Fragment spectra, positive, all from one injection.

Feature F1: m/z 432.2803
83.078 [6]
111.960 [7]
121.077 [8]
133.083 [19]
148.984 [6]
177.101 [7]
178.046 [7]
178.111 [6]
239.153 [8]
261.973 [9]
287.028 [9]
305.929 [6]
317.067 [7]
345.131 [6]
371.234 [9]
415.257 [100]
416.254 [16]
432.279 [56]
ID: Best ion formula, uncertain: C18H42NO10+. This scan alone may not settle the call. Elutes at 119 s.

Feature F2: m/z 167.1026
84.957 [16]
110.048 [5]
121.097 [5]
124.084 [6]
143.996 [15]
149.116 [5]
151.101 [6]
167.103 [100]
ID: Likely siloxane background ion. This scan alone may not settle the call. (p = 0.92). Elutes at 134 s.

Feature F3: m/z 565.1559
267.064 [3]
283.061 [26] <C16H11O5+>
284.067 [7]
295.060 [4]
309.077 [6] <C18H13O5+>
313.070 [37] <C17H13O6+>
314.075 [5]
323.092 [5] <C19H15O5+>
337.071 [13] <C19H13O6+>
349.075 [4] <C13H17O11+>
367.083 [4]
379.083 [7] <C14H19O12+ (loss of C12H10O2)>
397.091 [6] <C21H17O8+ (loss of C5H12O6)>
415.105 [13] <C14H23O14+ (loss of C12H6)>
416.107 [3]
433.113 [100] <C21H21O10+ (loss of C5H8O4)>
434.118 [17]
565.156 [41] <C26H29O14+ (precursor)>
ID: [M+H]+ of C26H28O14; a weak lead is O=c1cc(-c2ccc(O)cc2)oc2c(C3OC(CO)C(O)C(O)C3OC3OC(CO)C(O)C3O)c(O)cc(O)c12 or something close to it. Class: Flavonoids. (p = 0.52). Elutes at 135 s.
Possible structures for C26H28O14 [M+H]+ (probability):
Isovitexin 2''-O-arabinoside, O=c1cc(-c2ccc(O)cc2)oc2cc(O)c(C3OC(CO)C(O)C(O)C3OC3OCC(O)C(O)C3O)c(O)c12: 10%
O=c1cc(-c2ccc(O)cc2)oc2c(C3OC(CO)C(O)C(O)C3OC3OCC(O)C(O)C3O)c(O)cc(O)c12: 6%
O=c1cc(-c2ccc(O)cc2)oc2c(C3OC(CO)C(O)C(O)C3OC3OC(CO)C(O)C3O)c(O)cc(O)c12: 4%
none of these: 80%

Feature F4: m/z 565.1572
256.075 [3]
283.063 [15] <C9H15O10+>
284.066 [4]
295.061 [4] <C17H11O5+>
297.081 [4] <C10H17O10+>
313.072 [30] <C17H13O6+>
314.075 [7]
323.095 [4] <C12H19O10+>
337.069 [5] <C19H13O6+>
352.095 [3]
367.080 [4] <C20H15O7+ (loss of C6H14O7)>
368.087 [3]
379.084 [4] <C14H19O12+ (loss of C12H10O2)>
397.092 [11] <C21H17O8+ (loss of C5H12O6)>
415.106 [9] <C14H23O14+ (loss of C12H6)>
433.114 [29] <C21H21O10+ (loss of C5H8O4)>
434.120 [8]
565.157 [100] <C26H29O14+ (precursor)>
ID: [M+H]+ of C26H28O14; a weak lead is O=c1cc(-c2ccc(O)cc2)oc2c(C3OC(CO)C(O)C(O)C3OC3OC(CO)C(O)C3O)c(O)cc(O)c12 or something close to it. Class: Flavonoids. (p = 0.52). Elutes at 137 s.
Possible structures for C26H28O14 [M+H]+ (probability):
Isovitexin 2''-O-arabinoside, O=c1cc(-c2ccc(O)cc2)oc2cc(O)c(C3OC(CO)C(O)C(O)C3OC3OCC(O)C(O)C3O)c(O)c12: 10%
O=c1cc(-c2ccc(O)cc2)oc2c(C3OC(CO)C(O)C(O)C3OC3OCC(O)C(O)C3O)c(O)cc(O)c12: 6%
O=c1cc(-c2ccc(O)cc2)oc2c(C3OC(CO)C(O)C(O)C3OC3OC(CO)C(O)C3O)c(O)cc(O)c12: 4%
none of these: 80%

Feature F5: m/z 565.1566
283.065 [17] <C9H15O10+>
284.071 [9]
285.068 [8]
295.059 [6] <C17H11O5+>
297.078 [6] <C10H17O10+>
309.074 [6] <C18H13O5+>
313.070 [32] <C17H13O6+>
314.073 [9]
323.092 [8] <C19H15O5+>
337.071 [10] <C19H13O6+>
343.078 [7] <C18H15O7+>
355.079 [5] <C19H15O7+>
379.090 [7]
397.095 [11] <C14H21O13+ (loss of C12H8O)>
415.104 [17]
433.110 [36] <C21H21O10+ (loss of C5H8O4)>
434.119 [9]
565.157 [100] <C26H29O14+ (precursor)>
ID: [M+H]+ of C26H28O14; a weak lead is O=c1cc(-c2ccc(O)cc2)oc2c(C3OC(CO)C(O)C(O)C3OC3OC(CO)C(O)C3O)c(O)cc(O)c12 or something close to it. (p = 0.52). Elutes at 138 s.
Possible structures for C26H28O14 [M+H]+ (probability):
Isovitexin 2''-O-arabinoside, O=c1cc(-c2ccc(O)cc2)oc2cc(O)c(C3OC(CO)C(O)C(O)C3OC3OCC(O)C(O)C3O)c(O)c12: 10%
O=c1cc(-c2ccc(O)cc2)oc2c(C3OC(CO)C(O)C(O)C3OC3OCC(O)C(O)C3O)c(O)cc(O)c12: 6%
O=c1cc(-c2ccc(O)cc2)oc2c(C3OC(CO)C(O)C(O)C3OC3OC(CO)C(O)C3O)c(O)cc(O)c12: 4%
none of these: 80%

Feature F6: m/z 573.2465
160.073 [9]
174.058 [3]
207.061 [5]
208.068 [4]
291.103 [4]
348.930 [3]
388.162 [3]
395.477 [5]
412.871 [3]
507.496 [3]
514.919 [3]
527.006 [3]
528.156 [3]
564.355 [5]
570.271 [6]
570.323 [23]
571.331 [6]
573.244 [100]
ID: Best ion formula, uncertain: C29H37N2O10+. This scan alone may not settle the call. Elutes at 145 s.

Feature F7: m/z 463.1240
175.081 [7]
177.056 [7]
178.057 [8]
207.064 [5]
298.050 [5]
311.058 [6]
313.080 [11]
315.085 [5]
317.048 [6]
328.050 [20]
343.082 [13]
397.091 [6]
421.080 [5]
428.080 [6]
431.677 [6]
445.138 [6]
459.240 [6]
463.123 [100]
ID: Composition C22H23O11+; not identified further. This scan alone may not settle the call. Elutes at 150 s.

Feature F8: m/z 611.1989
85.024 [8]
129.052 [8]
147.062 [7]
153.017 [4] <C7H5O4+>
258.051 [15]
286.046 [25]
301.072 [100] <C16H13O6+>
302.073 [20]
303.087 [70] <C16H15O6+>
304.092 [6]
369.098 [3]
431.135 [9]
432.140 [3]
449.140 [10] <C22H25O10+ (loss of C6H10O5)>
463.124 [65] <C22H23O11+ (loss of C6H12O4)>
464.131 [13]
465.142 [16] <C22H25O11+ (loss of C6H10O4)>
609.184 [37]
ID: Likely Hesperidin, COc1ccc(C2CC(=O)c3c(O)cc(OC4OC(COC5OC(C)C(O)C(O)C5O)C(O)C(O)C4O)cc3O2)cc1O or a close isomer (C28H34O15, [M+H]+). Class: Flavonoids. (p = 0.82). Elutes at 168 s.
Possible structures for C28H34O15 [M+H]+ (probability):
Hesperidin, COc1ccc(C2CC(=O)c3c(O)cc(OC4OC(COC5OC(C)C(O)C(O)C5O)C(O)C(O)C4O)cc3O2)cc1O: 35%
Neohesperidin, COc1ccc(C2CC(=O)c3c(O)cc(OC4OC(CO)C(O)C(O)C4OC4OC(C)C(O)C(O)C4O)cc3O2)cc1O: 4%
Clematin, COc1cc(C2CC(=O)c3c(O)cc(OC4OC(COC5OC(C)C(O)C(O)C5O)C(O)C(O)C4O)cc3O2)ccc1O: 4%
COc1ccc(C=CC(=O)c2c(O)cc(OC3OC(CO)C(O)C(O)C3OC3OC(C)C(O)C(O)C3O)cc2O)cc1O: 4%
none of these: 53%

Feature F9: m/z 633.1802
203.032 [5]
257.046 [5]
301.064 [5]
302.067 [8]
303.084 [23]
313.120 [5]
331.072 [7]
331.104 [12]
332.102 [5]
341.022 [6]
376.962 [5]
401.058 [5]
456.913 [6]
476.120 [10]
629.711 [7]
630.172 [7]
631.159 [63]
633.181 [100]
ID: Best ion formula, uncertain: C28H34NaO15+. Elutes at 168 s.

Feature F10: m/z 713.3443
125.068 [4]
126.041 [3]
143.082 [4] <C6H11N2O2+>
159.088 [14]
170.081 [3] <C8H12NO3+>
205.085 [4] <C12H13O3+>
226.118 [4] <C10H16N3O3+>
256.149 [5]
262.126 [3]
284.142 [6]
296.150 [6]
353.199 [7]
381.162 [3]
504.922 [3]
642.302 [6] <C34H40N7O6+ (loss of C3H5NO)>
685.334 [12]
686.350 [12]
713.340 [100] <C37H45N8O7+ (precursor)>
ID: C37H45N8O7+; most likely C37H44N8O7 as [M+H]+. No structure assigned. Class: Carboxylic acids and derivatives. This scan alone may not settle the call. (p = 0.92). Elutes at 235 s.
Possible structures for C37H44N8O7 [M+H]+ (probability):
CC1NC(=O)CNC(=O)CNC(=O)C(Cc2ccccc2)NC(=O)C(Cc2c[nH]c3ccccc23)NC(=O)C2CCCN2C(=O)C2CCCN2C1=O (in silico): 19%
none of these: 81%

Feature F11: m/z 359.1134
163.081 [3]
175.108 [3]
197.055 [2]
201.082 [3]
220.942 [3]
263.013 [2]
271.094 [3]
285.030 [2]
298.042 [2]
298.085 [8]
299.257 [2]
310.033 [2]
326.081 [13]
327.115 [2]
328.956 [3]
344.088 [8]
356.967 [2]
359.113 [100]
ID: C19H19O7+; most likely C19H18O7 as [M+H]+. No structure assigned. Elutes at 242 s.

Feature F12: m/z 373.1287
89.056 [2]
153.014 [6]
185.066 [2] <C5H13O7+ (loss of C15H8)>
189.080 [2]
258.052 [2]
272.068 [2]
299.052 [2] <C16H11O6+ (loss of C4H10O)>
314.042 [2]
317.086 [2]
331.118 [2] <C18H19O6+ (loss of C2H2O)>
343.082 [20] <C18H15O7+ (loss of C2H6)>
344.088 [8]
350.017 [2]
357.099 [2] <C19H17O7+ (loss of CH4)>
357.127 [2]
358.101 [2]
360.105 [2]
373.128 [100] <C20H21O7+ (precursor)>
ID: Best ion formula, uncertain: C20H21O7+. (p = 0.60). Elutes at 269 s.

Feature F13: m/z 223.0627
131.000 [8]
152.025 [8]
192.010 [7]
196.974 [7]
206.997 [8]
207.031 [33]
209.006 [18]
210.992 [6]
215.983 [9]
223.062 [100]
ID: Likely siloxane background ion. This scan alone may not settle the call. (p = 0.93). Elutes at 285 s.

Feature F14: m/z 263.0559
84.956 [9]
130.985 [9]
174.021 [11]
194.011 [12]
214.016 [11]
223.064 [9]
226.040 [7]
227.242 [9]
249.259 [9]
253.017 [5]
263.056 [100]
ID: Likely siloxane background ion. This scan alone may not settle the call. (p = 0.93). Elutes at 286 s.

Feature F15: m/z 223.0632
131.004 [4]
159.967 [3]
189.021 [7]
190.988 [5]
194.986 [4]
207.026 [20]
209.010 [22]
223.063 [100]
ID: Likely siloxane background ion. This scan alone may not settle the call. (p = 0.93). Elutes at 286 s.

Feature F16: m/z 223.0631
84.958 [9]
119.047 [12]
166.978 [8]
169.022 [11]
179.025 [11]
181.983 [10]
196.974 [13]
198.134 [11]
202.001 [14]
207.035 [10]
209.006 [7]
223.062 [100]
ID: Likely siloxane background ion. This scan alone may not settle the call. (p = 0.93). Elutes at 287 s.

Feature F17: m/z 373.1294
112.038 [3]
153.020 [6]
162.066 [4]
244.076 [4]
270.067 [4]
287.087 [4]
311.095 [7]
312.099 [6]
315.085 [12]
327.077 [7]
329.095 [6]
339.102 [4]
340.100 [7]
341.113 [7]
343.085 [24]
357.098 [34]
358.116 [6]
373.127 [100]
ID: C20H21O7+; most likely C20H20O7 as [M+H]+. No structure assigned. Elutes at 294 s.

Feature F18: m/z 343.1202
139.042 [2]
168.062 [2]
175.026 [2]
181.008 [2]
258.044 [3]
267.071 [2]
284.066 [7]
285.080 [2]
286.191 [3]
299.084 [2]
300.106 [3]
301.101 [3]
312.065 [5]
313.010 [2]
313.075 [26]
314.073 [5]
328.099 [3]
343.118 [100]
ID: Composition C19H19O6+; not identified further. This scan alone may not settle the call. Elutes at 294 s.

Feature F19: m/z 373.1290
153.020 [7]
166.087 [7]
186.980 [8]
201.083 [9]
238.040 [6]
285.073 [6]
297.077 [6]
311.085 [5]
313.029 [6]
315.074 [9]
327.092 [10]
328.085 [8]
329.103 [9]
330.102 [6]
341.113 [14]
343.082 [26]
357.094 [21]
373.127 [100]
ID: Best ion formula, uncertain: C20H21O7+. Elutes at 294 s.

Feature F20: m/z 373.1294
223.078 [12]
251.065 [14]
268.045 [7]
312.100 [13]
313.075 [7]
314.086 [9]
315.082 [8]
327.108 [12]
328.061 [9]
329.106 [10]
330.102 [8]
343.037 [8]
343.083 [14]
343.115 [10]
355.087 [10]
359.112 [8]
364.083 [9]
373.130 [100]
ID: Composition C20H21O7+; not identified further. This scan alone may not settle the call. Elutes at 295 s.

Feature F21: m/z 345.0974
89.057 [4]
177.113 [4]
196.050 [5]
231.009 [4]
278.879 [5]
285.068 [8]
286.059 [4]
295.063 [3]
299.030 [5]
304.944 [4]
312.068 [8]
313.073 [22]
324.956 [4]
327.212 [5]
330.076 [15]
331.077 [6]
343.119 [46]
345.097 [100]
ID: Best ion formula, uncertain: C18H17O7+. Elutes at 295 s.

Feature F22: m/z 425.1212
145.038 [4]
255.129 [3]
255.900 [2]
313.242 [3]
355.225 [3]
359.237 [3]
367.131 [2]
390.893 [2]
395.074 [32] <C19H16NaO8+ (loss of C2H6)>
395.187 [3]
395.828 [2]
396.028 [3]
396.075 [8]
397.079 [2]
405.371 [3]
410.098 [7]
411.091 [2]
425.122 [100] <C21H22NaO8+ (precursor)>
ID: C21H22NaO8+; most likely C21H22O8 as [M+Na]+. No structure assigned. Class: Flavonoids. This scan alone may not settle the call. (p = 0.80). Elutes at 316 s.

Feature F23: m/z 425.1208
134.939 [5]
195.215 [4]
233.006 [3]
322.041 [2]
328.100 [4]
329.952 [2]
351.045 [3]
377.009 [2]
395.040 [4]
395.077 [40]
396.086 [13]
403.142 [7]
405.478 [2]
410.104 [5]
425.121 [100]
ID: Composition C21H22NaO8+; not identified further. This scan alone may not settle the call. Elutes at 316 s.

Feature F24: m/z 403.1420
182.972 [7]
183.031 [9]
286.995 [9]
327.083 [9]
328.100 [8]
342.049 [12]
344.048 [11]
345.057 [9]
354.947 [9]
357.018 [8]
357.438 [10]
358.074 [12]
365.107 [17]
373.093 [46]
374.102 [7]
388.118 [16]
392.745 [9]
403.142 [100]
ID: Composition C21H23O8+; not identified further. This scan alone may not settle the call. Elutes at 318 s.

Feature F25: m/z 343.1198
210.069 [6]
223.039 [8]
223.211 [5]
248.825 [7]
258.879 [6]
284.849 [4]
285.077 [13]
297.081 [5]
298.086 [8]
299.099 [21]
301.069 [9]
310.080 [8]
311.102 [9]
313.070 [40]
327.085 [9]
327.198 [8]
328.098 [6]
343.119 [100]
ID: Composition C19H19O6+; not identified further. This scan alone may not settle the call. Elutes at 320 s.

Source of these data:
Organism: Citrus sinensis
Acquired on: maXis 4G
Extract: ethanol (100%)
Material: leaf
Dataset: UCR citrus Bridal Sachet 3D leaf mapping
